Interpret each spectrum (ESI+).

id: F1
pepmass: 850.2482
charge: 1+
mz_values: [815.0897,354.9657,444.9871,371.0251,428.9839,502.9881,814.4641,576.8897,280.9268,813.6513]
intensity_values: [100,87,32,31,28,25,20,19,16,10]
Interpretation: Likely siloxane background ion. A better scan would help confirm this. Estimated probability 0.93. Elutes at 15.6 min.

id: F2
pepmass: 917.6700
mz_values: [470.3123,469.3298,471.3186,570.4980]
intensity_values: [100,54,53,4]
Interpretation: Ion formula probably C56H92NaO8+. The selected precursor is its M+2 isotope peak. Elutes at 15.5 min.

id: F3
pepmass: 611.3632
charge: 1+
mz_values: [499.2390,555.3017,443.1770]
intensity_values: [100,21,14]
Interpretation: Ion formula probably C40H52O3P+. Class: Benzene and substituted derivatives. Estimated probability 0.66. Elutes at 15.7 min.
Candidates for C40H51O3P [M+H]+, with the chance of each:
- CC(C)(C)c1ccc(OP(Oc2ccc(-c3ccccc3)cc2)Oc2ccc(C(C)(C)C)cc2C(C)(C)C)c(C(C)(C)C)c1 (in silico) 10%
- something else 90%
Annotated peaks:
- 443.1770: C28H28O3P+ loss of C12H24
- 499.2390: C32H36O3P+ loss of C8H16
- 555.3017: C36H44O3P+ loss of C4H8

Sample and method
Organism or sample type: Homo sapiens
Instrument: LTQ Velos ETD
Study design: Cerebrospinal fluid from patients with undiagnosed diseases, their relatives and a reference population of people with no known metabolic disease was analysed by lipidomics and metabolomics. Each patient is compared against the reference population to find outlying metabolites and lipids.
Material: cerebrospinal fluid
Method: LC-MS/MS lipidomics, positive mode
Clinical group: undiagnosed disease patient or relative
Data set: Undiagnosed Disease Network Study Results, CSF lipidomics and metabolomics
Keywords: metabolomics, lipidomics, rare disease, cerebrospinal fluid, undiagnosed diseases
